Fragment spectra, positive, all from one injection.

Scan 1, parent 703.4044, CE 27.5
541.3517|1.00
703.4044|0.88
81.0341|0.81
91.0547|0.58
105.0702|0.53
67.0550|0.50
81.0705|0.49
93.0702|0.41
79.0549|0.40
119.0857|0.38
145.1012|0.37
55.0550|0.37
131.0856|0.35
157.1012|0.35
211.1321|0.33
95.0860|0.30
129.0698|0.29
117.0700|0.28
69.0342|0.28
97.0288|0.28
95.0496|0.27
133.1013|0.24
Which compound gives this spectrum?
Precursor loses C6H10O5 to 541.3517. Tentative formulas, best first: C39H59O11+ (score 0.86, explains 81%). The first would be C39H58O11 as [M+H]+. Assuming C39H59O11+: peaks explained: 541.3517 C33H49O6+, 157.1012 C12H13+, 145.1012 C11H13+, 133.1013 C10H13+, 131.0856 C10H11+, 129.0698 C10H9+, 119.0857 C9H11+, 117.0700 C9H9+, 105.0702 C8H9+, 97.0288 C5H5O2+, 95.0860 C7H11+, 95.0496 C6H7O+, 93.0702 C7H9+, 91.0547 C7H7+, 81.0705 C6H9+, 81.0341 C5H5O+, 79.0549 C6H7+, 69.0342 C4H5O+, 67.0550 C5H7+, 55.0550 C4H7+. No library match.

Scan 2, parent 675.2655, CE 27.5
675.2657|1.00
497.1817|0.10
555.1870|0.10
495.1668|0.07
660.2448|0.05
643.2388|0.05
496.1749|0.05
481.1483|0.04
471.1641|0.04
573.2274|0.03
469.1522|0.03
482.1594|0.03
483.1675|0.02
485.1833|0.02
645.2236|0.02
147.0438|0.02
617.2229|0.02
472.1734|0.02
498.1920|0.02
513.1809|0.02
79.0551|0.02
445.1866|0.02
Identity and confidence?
Precursor loses CH4O to 643.2388. Tentative formulas, best first: C35H39N4O10+ (score 0.18, explains 88%). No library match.

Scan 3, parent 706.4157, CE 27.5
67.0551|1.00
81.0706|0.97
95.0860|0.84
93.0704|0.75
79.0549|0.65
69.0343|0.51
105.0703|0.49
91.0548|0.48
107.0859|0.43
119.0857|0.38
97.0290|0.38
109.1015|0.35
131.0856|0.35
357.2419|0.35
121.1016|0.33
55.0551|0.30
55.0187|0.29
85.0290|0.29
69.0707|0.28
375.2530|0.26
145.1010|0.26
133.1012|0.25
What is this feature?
Best ion formula, uncertain: C38H60NO11+.
Peaks: 55.0187 C3H3O+ | 55.0551 C4H7+ | 67.0551 C5H7+ | 69.0343 C4H5O+ | 69.0707 C5H9+ | 79.0549 C6H7+ | 81.0706 C6H9+ | 85.0290 C4H5O2+ | 91.0548 C7H7+ | 93.0704 C7H9+ | 95.0860 C7H11+ | 97.0290 C5H5O2+ | 105.0703 C8H9+ | 107.0859 C8H11+ | 109.1015 C8H13+ | 119.0857 C9H11+ | 121.1016 C9H13+ | 131.0856 C10H11+ | 133.1012 C10H13+ | 145.1010 C11H13+ | 357.2419 C23H33O3+ | 375.2530 C23H35O4+

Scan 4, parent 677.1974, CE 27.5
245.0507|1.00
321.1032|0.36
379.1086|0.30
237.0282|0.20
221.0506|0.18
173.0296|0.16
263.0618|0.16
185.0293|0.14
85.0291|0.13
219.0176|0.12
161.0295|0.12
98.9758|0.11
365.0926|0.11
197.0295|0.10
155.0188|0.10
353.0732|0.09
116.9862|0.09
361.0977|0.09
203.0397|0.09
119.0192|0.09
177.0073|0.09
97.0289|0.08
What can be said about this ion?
Fragments with one fitting formula: 97.0289 C5H5O2+, 85.0291 C4H5O2+. No confident formula. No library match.

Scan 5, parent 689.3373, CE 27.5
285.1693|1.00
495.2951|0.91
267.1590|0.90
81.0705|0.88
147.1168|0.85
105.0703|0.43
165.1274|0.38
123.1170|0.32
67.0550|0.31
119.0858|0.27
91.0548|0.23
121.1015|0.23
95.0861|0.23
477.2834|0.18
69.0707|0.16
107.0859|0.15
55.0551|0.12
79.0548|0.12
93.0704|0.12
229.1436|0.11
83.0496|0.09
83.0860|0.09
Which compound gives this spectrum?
Best ion formula, uncertain: C33H53O15+.
Peaks: 55.0551 C4H7+ | 67.0550 C5H7+ | 69.0707 C5H9+ | 79.0548 C6H7+ | 81.0705 C6H9+ | 83.0496 C5H7O+ | 83.0860 C6H11+ | 91.0548 C7H7+ | 93.0704 C7H9+ | 95.0861 C7H11+ | 105.0703 C8H9+ | 107.0859 C8H11+ | 119.0858 C9H11+ | 121.1015 C9H13+ | 123.1170 C9H15+ | 147.1168 C11H15+ | 165.1274 C11H17O+ | 229.1436 C12H21O4+ | 267.1590 C15H23O4+ | 285.1693 C15H25O5+ | 495.2951 C27H43O8+

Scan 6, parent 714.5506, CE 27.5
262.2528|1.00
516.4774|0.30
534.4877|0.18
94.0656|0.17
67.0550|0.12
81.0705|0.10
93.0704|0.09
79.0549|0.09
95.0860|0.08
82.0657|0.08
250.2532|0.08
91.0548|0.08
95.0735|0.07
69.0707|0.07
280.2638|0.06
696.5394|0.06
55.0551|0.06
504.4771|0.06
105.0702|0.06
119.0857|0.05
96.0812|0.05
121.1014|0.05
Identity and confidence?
A weak lead: HexCer 34:2;O3, C40H75NO9, [M+H]+.
Peaks: 55.0551 C4H7+ | 67.0550 C5H7+ | 69.0707 C5H9+ | 79.0549 C6H7+ | 81.0705 C6H9+ | 82.0657 C5H8N+ | 91.0548 C7H7+ | 93.0704 C7H9+ | 94.0656 C6H8N+ | 95.0860 C7H11+ | 96.0812 C6H10N+ | 105.0702 C8H9+ | 119.0857 C9H11+ | 121.1014 C9H13+ | 250.2532 C17H32N+ | 262.2528 C18H32N+ | 280.2638 C18H34NO+ | 504.4771 C33H62NO2+ | 516.4774 C34H62NO2+ | 534.4877 C34H64NO3+ | 696.5394 C40H74NO8+

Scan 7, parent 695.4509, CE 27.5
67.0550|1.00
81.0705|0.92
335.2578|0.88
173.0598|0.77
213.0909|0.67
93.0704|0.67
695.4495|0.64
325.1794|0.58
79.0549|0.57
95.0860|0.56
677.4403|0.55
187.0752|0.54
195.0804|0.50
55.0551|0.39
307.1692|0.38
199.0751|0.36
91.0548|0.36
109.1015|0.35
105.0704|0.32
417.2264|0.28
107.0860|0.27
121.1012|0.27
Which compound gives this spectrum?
Precursor loses H2O to 677.4403. Fragments with one fitting formula: 121.1012 C9H13+, 109.1015 C8H13+, 107.0860 C8H11+, 105.0704 C8H9+, 95.0860 C7H11+, 93.0704 C7H9+, 91.0548 C7H7+, 81.0705 C6H9+, 79.0549 C6H7+. No confident formula. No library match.

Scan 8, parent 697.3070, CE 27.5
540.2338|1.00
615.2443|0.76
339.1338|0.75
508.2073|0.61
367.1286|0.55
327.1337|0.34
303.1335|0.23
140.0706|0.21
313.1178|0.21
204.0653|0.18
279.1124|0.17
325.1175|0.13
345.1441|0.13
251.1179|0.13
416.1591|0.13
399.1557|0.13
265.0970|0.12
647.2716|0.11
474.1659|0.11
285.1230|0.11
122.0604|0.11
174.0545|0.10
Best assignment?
Fragments with one fitting formula: 140.0706 C7H10NO2+, 122.0604 C7H8NO+. No confident formula. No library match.

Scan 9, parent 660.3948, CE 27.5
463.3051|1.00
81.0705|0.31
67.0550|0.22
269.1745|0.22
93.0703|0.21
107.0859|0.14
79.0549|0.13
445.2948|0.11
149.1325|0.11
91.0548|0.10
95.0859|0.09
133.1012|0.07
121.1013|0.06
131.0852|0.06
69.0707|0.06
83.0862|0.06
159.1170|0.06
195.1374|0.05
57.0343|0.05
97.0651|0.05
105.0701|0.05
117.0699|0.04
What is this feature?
Ion C33H58NO12+, likely [M+NH4]+ of C33H54O12; structure open.
Peaks: 57.0343 C3H5O+ | 67.0550 C5H7+ | 69.0707 C5H9+ | 79.0549 C6H7+ | 81.0705 C6H9+ | 83.0862 C6H11+ | 91.0548 C7H7+ | 93.0703 C7H9+ | 95.0859 C7H11+ | 97.0651 C6H9O+ | 105.0701 C8H9+ | 107.0859 C8H11+ | 117.0699 C9H9+ | 121.1013 C9H13+ | 131.0852 C10H11+ | 133.1012 C10H13+ | 149.1325 C11H17+ | 159.1170 C12H15+ | 195.1374 C12H19O2+ | 269.1745 C15H25O4+ | 463.3051 C27H43O6+

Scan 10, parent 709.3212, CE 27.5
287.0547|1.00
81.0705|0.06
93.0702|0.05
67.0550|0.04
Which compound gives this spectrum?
Best ion formula, uncertain: C39H49O12+.
Peaks: 67.0550 C5H7+ | 81.0705 C6H9+ | 93.0702 C7H9+ | 287.0547 C15H11O6+

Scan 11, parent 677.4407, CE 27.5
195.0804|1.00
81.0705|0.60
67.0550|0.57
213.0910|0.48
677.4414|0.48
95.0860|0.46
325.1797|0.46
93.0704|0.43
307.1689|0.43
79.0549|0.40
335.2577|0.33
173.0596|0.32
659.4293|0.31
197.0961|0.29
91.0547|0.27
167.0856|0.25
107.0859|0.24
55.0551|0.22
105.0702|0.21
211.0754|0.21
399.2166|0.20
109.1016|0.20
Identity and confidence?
Fragments with one fitting formula: 109.1016 C8H13+, 107.0859 C8H11+, 105.0702 C8H9+, 95.0860 C7H11+, 93.0704 C7H9+, 91.0547 C7H7+, 81.0705 C6H9+, 79.0549 C6H7+. No confident formula. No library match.

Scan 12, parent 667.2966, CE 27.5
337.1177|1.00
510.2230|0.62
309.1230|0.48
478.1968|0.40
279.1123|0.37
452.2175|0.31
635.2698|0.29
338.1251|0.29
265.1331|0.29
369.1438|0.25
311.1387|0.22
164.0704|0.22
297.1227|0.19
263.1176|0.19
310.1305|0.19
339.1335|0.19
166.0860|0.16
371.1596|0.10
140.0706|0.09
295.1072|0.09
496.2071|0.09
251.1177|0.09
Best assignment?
Ion C34H43N4O10+, likely [M+H]+ of C34H42N4O10; structure open.
Peaks: 140.0706 C7H10NO2+ | 164.0704 C9H10NO2+ | 166.0860 C9H12NO2+ | 251.1177 C16H15N2O+ | 263.1176 C17H15N2O+ | 265.1331 C17H17N2O+ | 279.1123 C17H15N2O2+ | 295.1072 C17H15N2O3+ | 309.1230 C18H17N2O3+ | 310.1305 C18H18N2O3+• | 311.1387 C18H19N2O3+ | 337.1177 C19H17N2O4+ | 338.1251 C16H20NO7+ | 339.1335 C19H19N2O4+ | 369.1438 C20H21N2O5+ | 371.1596 C20H23N2O5+ | 452.2175 C25H30N3O5+ | 478.1968 C26H28N3O6+ | 496.2071 C26H30N3O7+ | 510.2230 C27H32N3O7+ | 635.2698 C33H39N4O9+

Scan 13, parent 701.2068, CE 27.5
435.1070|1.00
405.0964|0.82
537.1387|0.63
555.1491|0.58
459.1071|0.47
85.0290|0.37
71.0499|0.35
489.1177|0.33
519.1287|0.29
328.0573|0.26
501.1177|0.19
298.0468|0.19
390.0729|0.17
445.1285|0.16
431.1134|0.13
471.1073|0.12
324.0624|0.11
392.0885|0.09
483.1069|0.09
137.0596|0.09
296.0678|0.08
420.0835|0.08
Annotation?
Precursor loses C6H10O4 to 555.1491. Fragments with one fitting formula: 85.0290 C4H5O2+, 71.0499 C4H7O+. No confident formula. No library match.

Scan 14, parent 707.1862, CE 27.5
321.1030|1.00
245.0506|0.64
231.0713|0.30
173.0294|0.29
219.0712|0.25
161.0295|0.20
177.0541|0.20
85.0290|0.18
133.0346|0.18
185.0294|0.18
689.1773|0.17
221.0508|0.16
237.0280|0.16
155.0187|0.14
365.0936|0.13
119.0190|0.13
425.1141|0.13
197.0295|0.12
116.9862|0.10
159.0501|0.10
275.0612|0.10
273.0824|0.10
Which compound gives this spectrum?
Precursor loses H2O to 689.1773. Fragments with one fitting formula: 85.0290 C4H5O2+. No confident formula. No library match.

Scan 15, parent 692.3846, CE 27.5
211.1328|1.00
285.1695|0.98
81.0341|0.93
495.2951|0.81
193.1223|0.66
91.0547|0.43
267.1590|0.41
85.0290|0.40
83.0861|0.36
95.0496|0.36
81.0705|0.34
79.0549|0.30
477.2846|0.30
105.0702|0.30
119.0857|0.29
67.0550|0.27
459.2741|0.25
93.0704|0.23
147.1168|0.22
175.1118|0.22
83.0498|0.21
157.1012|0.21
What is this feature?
A weak lead: MGDG 24:4;O4, C33H54O14, [M+NH4]+.
Peaks: 67.0550 C5H7+ | 79.0549 C6H7+ | 81.0341 C5H5O+ | 81.0705 C6H9+ | 83.0498 C5H7O+ | 83.0861 C6H11+ | 85.0290 C4H5O2+ | 91.0547 C7H7+ | 93.0704 C7H9+ | 95.0496 C6H7O+ | 105.0702 C8H9+ | 119.0857 C9H11+ | 147.1168 C11H15+ | 157.1012 C12H13+ | 175.1118 C12H15O+ | 193.1223 C12H17O2+ | 211.1328 C12H19O3+ | 267.1590 C15H23O4+ | 285.1695 C15H25O5+ | 495.2951 C27H43O8+

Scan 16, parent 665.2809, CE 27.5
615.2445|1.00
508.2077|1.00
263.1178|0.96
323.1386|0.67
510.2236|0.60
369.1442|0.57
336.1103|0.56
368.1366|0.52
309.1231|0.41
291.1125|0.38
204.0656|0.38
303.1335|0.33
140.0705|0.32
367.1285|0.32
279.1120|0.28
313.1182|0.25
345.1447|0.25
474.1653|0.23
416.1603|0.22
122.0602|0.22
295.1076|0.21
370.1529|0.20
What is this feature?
Ion C34H41N4O10+, likely [M+H]+ of C34H40N4O10; structure open.
Peaks: 122.0602 C7H8NO+ | 140.0705 C7H10NO2+ | 204.0656 C11H10NO3+ | 263.1178 C17H15N2O+ | 291.1125 C18H15N2O2+ | 295.1076 C17H15N2O3+ | 303.1335 C16H19N2O4+ | 309.1231 C18H17N2O3+ | 313.1182 C17H17N2O4+ | 323.1386 C19H19N2O3+ | 336.1103 C19H16N2O4+• | 345.1447 C18H21N2O5+ | 367.1285 C20H19N2O5+ | 368.1366 C20H20N2O5+• | 369.1442 C20H21N2O5+ | 370.1529 C20H22N2O5+• | 416.1603 C24H22N3O4+ | 474.1653 C26H24N3O6+ | 508.2077 C27H30N3O7+ | 510.2236 C27H32N3O7+ | 615.2445 C33H35N4O8+

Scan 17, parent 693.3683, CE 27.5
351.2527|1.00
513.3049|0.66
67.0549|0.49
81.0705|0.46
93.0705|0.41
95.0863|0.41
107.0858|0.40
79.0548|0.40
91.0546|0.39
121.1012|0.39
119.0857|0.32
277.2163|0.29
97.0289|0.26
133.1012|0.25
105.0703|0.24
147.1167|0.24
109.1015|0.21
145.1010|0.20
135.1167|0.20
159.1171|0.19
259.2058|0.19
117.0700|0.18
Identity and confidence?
Best ion formula, uncertain: C33H57O15+.
Peaks: 67.0549 C5H7+ | 79.0548 C6H7+ | 81.0705 C6H9+ | 91.0546 C7H7+ | 93.0705 C7H9+ | 95.0863 C7H11+ | 97.0289 C5H5O2+ | 105.0703 C8H9+ | 107.0858 C8H11+ | 109.1015 C8H13+ | 117.0700 C9H9+ | 119.0857 C9H11+ | 121.1012 C9H13+ | 133.1012 C10H13+ | 135.1167 C10H15+ | 145.1010 C11H13+ | 147.1167 C11H15+ | 159.1171 C12H15+ | 259.2058 C18H27O+ | 277.2163 C18H29O2+ | 351.2527 C21H35O4+ | 513.3049 C27H45O9+

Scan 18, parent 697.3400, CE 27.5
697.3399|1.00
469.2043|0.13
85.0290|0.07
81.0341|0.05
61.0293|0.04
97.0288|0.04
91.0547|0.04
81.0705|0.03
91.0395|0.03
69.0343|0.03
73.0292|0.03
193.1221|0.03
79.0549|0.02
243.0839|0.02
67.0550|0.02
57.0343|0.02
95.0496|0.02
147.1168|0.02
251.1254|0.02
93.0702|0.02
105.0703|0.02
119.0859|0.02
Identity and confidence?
A weak lead: MGDG 24:4;O4, C33H54O14, [M+Na]+.
Peaks: 57.0343 C3H5O+ | 61.0293 C2H5O2+ | 67.0550 C5H7+ | 69.0343 C4H5O+ | 73.0292 C3H5O2+ | 79.0549 C6H7+ | 81.0341 C5H5O+ | 81.0705 C6H9+ | 85.0290 C4H5O2+ | 91.0395 C3H7O3+ | 91.0547 C7H7+ | 93.0702 C7H9+ | 95.0496 C6H7O+ | 97.0288 C5H5O2+ | 105.0703 C8H9+ | 119.0859 C9H11+ | 147.1168 C11H15+ | 193.1221 C12H17O2+ | 243.0839 C9H16NaO6+ | 251.1254 C12H20NaO4+ | 469.2043 C21H34NaO10+ | 697.3399 C33H54NaO14+ (precursor)

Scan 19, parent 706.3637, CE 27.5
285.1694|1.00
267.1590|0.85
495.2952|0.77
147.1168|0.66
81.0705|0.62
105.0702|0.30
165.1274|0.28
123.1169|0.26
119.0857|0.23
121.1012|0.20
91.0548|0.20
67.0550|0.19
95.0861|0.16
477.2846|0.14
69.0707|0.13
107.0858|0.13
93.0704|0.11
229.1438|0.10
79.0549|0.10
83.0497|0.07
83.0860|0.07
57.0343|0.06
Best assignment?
Tentative formulas, best first: C33H56NO15+ (score 0.71, explains 92%). The first would be C33H52O15 as [M+NH4]+. Assuming C33H56NO15+: fragments: 495.2952 C27H43O8+, 477.2846 C27H41O7+, 285.1694 C15H25O5+, 267.1590 C15H23O4+, 229.1438 C12H21O4+, 165.1274 C11H17O+, 147.1168 C11H15+, 123.1169 C9H15+, 121.1012 C9H13+, 119.0857 C9H11+, 107.0858 C8H11+, 105.0702 C8H9+, 95.0861 C7H11+, 93.0704 C7H9+, 91.0548 C7H7+, 83.0860 C6H11+, 83.0497 C5H7O+, 81.0705 C6H9+, 79.0549 C6H7+, 69.0707 C5H9+, 67.0550 C5H7+, 57.0343 C3H5O+. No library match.

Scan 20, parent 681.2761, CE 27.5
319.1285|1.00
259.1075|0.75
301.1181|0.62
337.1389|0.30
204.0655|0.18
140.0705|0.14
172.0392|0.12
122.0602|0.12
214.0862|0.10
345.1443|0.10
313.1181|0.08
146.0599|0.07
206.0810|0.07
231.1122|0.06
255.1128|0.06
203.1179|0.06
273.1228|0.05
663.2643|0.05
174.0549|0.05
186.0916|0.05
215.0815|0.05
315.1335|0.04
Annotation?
Fragments with one fitting formula: 140.0705 C7H10NO2+, 122.0602 C7H8NO+. Tentative formulas, best first: C34H41N4O11+ (score 0.30, explains 94%). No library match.

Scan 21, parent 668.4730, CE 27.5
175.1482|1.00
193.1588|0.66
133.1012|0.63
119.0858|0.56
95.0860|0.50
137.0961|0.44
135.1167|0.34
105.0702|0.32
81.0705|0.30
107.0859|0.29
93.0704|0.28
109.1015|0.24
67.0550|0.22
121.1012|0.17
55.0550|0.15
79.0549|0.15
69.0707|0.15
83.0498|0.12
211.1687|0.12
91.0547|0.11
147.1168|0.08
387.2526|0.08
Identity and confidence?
Best ion formula, uncertain: C37H66NO9+.
Peaks: 55.0550 C4H7+ | 67.0550 C5H7+ | 69.0707 C5H9+ | 79.0549 C6H7+ | 81.0705 C6H9+ | 83.0498 C5H7O+ | 91.0547 C7H7+ | 93.0704 C7H9+ | 95.0860 C7H11+ | 105.0702 C8H9+ | 107.0859 C8H11+ | 109.1015 C8H13+ | 119.0858 C9H11+ | 121.1012 C9H13+ | 133.1012 C10H13+ | 135.1167 C10H15+ | 137.0961 C9H13O+ | 147.1168 C11H15+ | 175.1482 C13H19+ | 193.1588 C13H21O+ | 211.1687 C13H23O2+

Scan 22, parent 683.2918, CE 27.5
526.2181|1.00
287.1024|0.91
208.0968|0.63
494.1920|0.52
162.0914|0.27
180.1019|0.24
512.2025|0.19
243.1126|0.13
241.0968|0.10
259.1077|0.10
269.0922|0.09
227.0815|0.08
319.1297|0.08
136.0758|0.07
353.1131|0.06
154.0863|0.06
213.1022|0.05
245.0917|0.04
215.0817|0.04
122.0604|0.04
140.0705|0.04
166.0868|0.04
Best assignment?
Fragments with one fitting formula: 154.0863 C8H12NO2+, 136.0758 C8H10NO+. No confident formula. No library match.

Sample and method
Species named by the depositors: Lespedeza thunbergii subsp. Formosa
Acquired on: Q Exactive
Project: Reference metabolome of Lespedeza thunbergii subsp. Formosa, several tissues, redundant spectra removed
